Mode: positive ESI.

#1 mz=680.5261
intense (> 33 %):
335.2592, 385.2752
moderate (8–33 %):
79.0553 [C6H7+], 81.0709 [C6H9+], 93.0707 [C7H9+], 95.0866 [C7H11+], 107.0863 [C8H11+], 119.0863 [C9H11+], 121.1021 [C9H13+], 131.0864 [C10H11+]
Composition C43H70NO5+; not identified further. Class: Glycerolipids. Estimated probability 0.99. Retention 9.3 min. CE 25.

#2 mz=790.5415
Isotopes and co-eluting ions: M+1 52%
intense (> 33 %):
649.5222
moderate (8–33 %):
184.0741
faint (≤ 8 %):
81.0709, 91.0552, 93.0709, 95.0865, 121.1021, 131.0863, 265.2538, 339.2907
Composition C45H77NO8P+; not identified further. Retention 9.2 min. CE 25.

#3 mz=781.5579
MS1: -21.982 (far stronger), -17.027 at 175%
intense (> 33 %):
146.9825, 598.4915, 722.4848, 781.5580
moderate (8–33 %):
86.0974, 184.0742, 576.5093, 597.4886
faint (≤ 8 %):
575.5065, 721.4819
Lipid PC 36:5 (C44H78NO8P, [M+H]+); chains and positions are not fixed. The selected precursor is its M+1 isotope peak. Estimated probability 0.91. Retention 9.3 min. CE 25.

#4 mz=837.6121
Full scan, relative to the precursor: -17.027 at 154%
intense (> 33 %):
184.0742 [C5H15NO4P+], 652.5416
moderate (8–33 %):
185.0777
faint (≤ 8 %):
86.0974 [C5H12N+], 125.0005, 186.0785, 222.0899, 579.3848, 651.5394, 679.4772
Best ion formula, uncertain: C47H86N2O8P+. This ion alone may not settle the call. Estimated probability 0.78. Retention 9.3 min. CE 25.

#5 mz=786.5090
intense (> 33 %):
184.0742, 185.0776
moderate (8–33 %):
186.0786
faint (≤ 8 %):
86.0974 [C5H12N+], 87.1007, 125.0006, 187.0818, 645.4883
Composition C43H74NNaO8P+; not identified further. Class: Glycerophospholipids. This scan alone may not settle the call. Estimated probability 0.94. The spectrum may be mixed. Retention 9.0 min. CE 25.

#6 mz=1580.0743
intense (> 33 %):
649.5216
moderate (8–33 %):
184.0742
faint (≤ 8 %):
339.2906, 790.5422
Composition C90H153N2O16P2+; not identified further. This ion alone may not settle the call. Much of the strong signal is not assigned to this ion. Retention 9.2 min. CE 25.

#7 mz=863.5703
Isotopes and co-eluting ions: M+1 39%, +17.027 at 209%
intense (> 33 %):
603.5373 [C39H71O4+]
faint (≤ 8 %):
81.0709 [C6H9+], 85.1021, 95.0865 [C7H11+], 97.1021, 109.1021 [C8H13+], 123.1176, 263.2380, 267.2694, 341.3064
A weak lead: PI 36:2, C45H83O13P, [M+H]+. Estimated probability 0.57. Retention 9.2 min. CE 25.

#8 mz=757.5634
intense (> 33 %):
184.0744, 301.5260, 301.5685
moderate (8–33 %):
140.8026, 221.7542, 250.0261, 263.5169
Best ion formula, uncertain: C42H79NO8P+. The selected precursor is its M+1 isotope peak. Retention 9.2 min. CE 25.

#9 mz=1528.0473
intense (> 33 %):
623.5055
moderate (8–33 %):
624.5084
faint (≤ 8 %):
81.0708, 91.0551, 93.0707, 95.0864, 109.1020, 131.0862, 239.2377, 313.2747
Composition C86H149N2O16P2+; not identified further. This ion alone may not settle the call. Much of the strong signal is not assigned to this ion. Retention 9.0 min. CE 25.

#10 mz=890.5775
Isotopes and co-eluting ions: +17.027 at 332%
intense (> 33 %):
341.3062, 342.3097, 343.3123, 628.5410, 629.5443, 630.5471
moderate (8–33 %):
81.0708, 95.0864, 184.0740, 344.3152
Fragments with one fitting formula: 95.0864 C7H11+, 81.0708 C6H9+. No formula scored well. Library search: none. Retention 9.1 min. CE 25.

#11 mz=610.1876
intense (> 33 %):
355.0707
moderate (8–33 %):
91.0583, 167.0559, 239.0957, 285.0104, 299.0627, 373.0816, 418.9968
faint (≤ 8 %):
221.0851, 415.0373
Reads as siloxane background ion. Estimated probability 0.95. Retention 9.0 min. CE 25.

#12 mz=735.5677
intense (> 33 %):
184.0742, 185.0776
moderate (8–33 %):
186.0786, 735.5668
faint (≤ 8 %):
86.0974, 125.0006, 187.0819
Tentative formulas, best first: C39H80N2O8P+ (score 0.32, explains 89%). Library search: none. Retention 9.1 min. CE 25.

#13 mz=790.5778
intense (> 33 %):
184.0742, 649.5223
faint (≤ 8 %):
79.0553 [C6H7+], 81.0708 [C6H9+], 91.0551 [C7H7+], 93.0709 [C7H9+], 95.0865 [C7H11+], 121.1020 [C9H13+], 265.2541 [C18H33O+], 339.2908 [C19H40NaO3+]
Probably PC O-36:4, C44H82NO7P, as [M+Na]+. This ion alone may not settle the call. Estimated probability 0.77. The spectrum may be mixed. Retention 9.2 min. CE 25.

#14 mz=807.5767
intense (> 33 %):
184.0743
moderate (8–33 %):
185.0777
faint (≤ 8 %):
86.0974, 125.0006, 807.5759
Probably PC 38:6, C46H80NO8P, as [M+H]+. The selected precursor is its M+1 isotope peak. Estimated probability 0.88. Retention 9.2 min. CE 25.

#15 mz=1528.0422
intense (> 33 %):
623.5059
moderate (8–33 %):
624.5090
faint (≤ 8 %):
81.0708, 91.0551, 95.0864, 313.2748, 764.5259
Composition C86H149N2O16P2+; not identified further. This ion alone may not settle the call. Much of the strong signal is not assigned to this ion. Retention 9.1 min. CE 25.

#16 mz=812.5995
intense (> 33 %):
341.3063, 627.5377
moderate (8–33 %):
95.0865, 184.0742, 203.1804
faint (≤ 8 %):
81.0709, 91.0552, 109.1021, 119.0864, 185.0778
Fragments with one fitting formula: 119.0864 C9H11+, 95.0865 C7H11+, 91.0552 C7H7+, 81.0709 C6H9+. No formula scored well. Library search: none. The spectrum may be mixed. Retention 9.2 min. CE 25.

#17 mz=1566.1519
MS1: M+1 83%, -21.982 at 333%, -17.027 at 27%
intense (> 33 %):
184.0741
faint (≤ 8 %):
86.0974 [C5H12N+], 146.9823, 758.5726, 782.5716, 784.5883, 806.5714, 807.5738, 808.5878, 1566.1511 [C86H164N2NaO16P2+ (precursor)]
Best ion formula, uncertain: C86H164N2NaO16P2+. Retention 9.3 min. CE 25.

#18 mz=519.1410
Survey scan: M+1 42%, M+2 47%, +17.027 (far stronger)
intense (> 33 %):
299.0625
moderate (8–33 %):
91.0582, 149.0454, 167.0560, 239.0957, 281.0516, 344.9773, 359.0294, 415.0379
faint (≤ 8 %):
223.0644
Reads as siloxane background ion. Estimated probability 0.95. Retention 9.0 min. CE 25.

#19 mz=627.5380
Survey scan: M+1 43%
intense (> 33 %):
341.3062, 627.5375 [C41H71O4+ (precursor)]
moderate (8–33 %):
81.0708 [C6H9+], 85.1021 [C6H13+], 91.0552 [C7H7+], 95.0864 [C7H11+], 105.0707 [C8H9+], 109.1020 [C8H13+], 119.0863 [C9H11+], 203.1803 [C15H23+]
Composition C41H71O4+; not identified further. Class: Glycerolipids. Estimated probability 0.96. Retention 9.0 min. CE 25.

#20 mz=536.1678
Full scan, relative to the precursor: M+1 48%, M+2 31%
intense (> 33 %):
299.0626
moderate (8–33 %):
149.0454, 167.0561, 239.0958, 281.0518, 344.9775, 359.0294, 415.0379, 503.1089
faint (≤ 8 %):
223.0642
Reads as siloxane background ion. Estimated probability 0.95. Retention 9.0 min. CE 25.

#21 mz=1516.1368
intense (> 33 %):
184.0741 [C5H15NO4P+]
moderate (8–33 %):
758.5728
faint (≤ 8 %):
86.0974, 1516.1371 [C84H161N2O16P2+ (precursor)]
Lipid PC 34:2 (C42H80NO8P, [2M+H]+); chains and positions are not fixed. This ion alone may not settle the call. Estimated probability 0.92. Retention 9.3 min. CE 25.

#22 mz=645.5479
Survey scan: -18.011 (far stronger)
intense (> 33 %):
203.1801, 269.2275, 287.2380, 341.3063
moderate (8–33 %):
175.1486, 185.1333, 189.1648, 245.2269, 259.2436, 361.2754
Composition C41H73O5+; not identified further. Retention 9.1 min. CE 25.

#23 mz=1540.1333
intense (> 33 %):
184.0741 [C5H15NO4P+]
faint (≤ 8 %):
86.0974, 185.0774, 732.5571, 758.5732, 782.5721, 1540.1367 [C86H161N2O16P2+ (precursor)]
Probably PE 38:3, C43H80NO8P, as [2M+H]+. This ion alone may not settle the call. Estimated probability 0.87. Retention 9.0 min. CE 25.

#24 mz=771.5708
intense (> 33 %):
184.0742 [C5H15NO4P+]
moderate (8–33 %):
185.0776
faint (≤ 8 %):
86.0974 [C5H12N+], 125.0003, 771.5780 [C42H80N2O8P+ (precursor)]
Probably PC 34:4, C42H76NO8P, as [M+NH4]+. Estimated probability 0.79. Retention 9.1 min. CE 25.

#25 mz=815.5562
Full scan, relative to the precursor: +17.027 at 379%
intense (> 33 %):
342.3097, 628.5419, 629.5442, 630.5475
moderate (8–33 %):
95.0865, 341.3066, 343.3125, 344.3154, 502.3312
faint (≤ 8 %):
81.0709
Fragments with one fitting formula: 95.0865 C7H11+, 81.0709 C6H9+. No formula scored well. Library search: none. Retention 9.2 min. CE 25.

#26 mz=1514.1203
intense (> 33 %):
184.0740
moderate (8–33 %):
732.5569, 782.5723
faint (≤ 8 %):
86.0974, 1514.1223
Probably PC 33:1, C41H80NO8P, as [2M+Na]+. This ion alone may not settle the call. Estimated probability 0.80. Retention 9.0 min. CE 25.

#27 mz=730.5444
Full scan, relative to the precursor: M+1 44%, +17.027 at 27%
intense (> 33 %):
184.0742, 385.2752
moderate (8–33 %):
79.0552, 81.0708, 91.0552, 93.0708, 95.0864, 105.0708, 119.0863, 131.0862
Fragments with one fitting formula: 131.0862 C10H11+, 119.0863 C9H11+, 105.0708 C8H9+, 95.0864 C7H11+, 93.0708 C7H9+, 91.0552 C7H7+, 81.0708 C6H9+, 79.0552 C6H7+. Commonly read as 91.0552 (benzyl or tropylium), though other structures fit. No formula scored well. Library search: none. Retention 9.4 min. CE 25.

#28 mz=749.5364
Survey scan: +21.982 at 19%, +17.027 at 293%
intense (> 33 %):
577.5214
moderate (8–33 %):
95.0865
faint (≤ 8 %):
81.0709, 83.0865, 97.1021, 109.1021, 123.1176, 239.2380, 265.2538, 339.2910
Composition C40H78O10P+; not identified further. Retention 9.2 min. CE 25.

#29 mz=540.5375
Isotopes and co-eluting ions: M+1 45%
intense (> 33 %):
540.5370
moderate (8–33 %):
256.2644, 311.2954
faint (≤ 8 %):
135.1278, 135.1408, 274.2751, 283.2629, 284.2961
Composition C34H70NO3+; not identified further. This scan alone may not settle the call. Retention 9.2 min. CE 25.

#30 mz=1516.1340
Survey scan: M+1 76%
intense (> 33 %):
184.0742 [C5H15NO4P+]
faint (≤ 8 %):
86.0974, 185.0775, 732.5573, 733.5600, 758.5726, 782.5726, 783.5764
Probably PC 34:2, C42H80NO8P, as [2M+H]+. This ion alone may not settle the call. Estimated probability 0.80. Retention 9.1 min. CE 25.

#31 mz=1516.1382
intense (> 33 %):
184.0739 [C9H12O4+•]
moderate (8–33 %):
758.5719
faint (≤ 8 %):
86.0974 [C5H12N+], 185.0769, 759.5752, 1516.1395 [C84H161N2O16P2+ (precursor)]
Lipid PC 34:2 (C42H80NO8P, [2M+H]+); chains and positions are not fixed. This ion alone may not settle the call. Estimated probability 0.92. Retention 9.2 min. CE 25.

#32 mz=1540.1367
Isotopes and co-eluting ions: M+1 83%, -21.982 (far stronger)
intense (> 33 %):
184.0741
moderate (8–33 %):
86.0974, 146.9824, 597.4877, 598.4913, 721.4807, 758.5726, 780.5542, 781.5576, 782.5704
Best ion formula, uncertain: C86H161N2O16P2+. This ion alone may not settle the call. Much of the strong signal is not assigned to this ion. Retention 9.3 min. CE 25.

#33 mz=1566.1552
intense (> 33 %):
184.0741
moderate (8–33 %):
758.5730, 808.5882
faint (≤ 8 %):
86.0974 [C5H12N+], 185.0774, 809.5915, 1566.1554 [C86H164N2NaO16P2+ (precursor)]
Best ion formula, uncertain: C86H164N2NaO16P2+. Retention 9.2 min. CE 25.

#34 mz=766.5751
intense (> 33 %):
625.5126 [C40H67NO4+•]
moderate (8–33 %):
624.5099
faint (≤ 8 %):
81.0708 [C6H9+], 91.0552, 93.0708, 95.0864 [C7H11+], 109.1019, 119.0865, 131.0863, 623.5065
Best ion formula, uncertain: C44H81NO7P+. Estimated probability 0.82. The spectrum may be mixed. Retention 9.1 min. CE 25.

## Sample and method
Acquired on: Thermo Q Exactive Plus Orbitrap
Run type: pooled QC
Method: positive mode, reversed phase C18
Sample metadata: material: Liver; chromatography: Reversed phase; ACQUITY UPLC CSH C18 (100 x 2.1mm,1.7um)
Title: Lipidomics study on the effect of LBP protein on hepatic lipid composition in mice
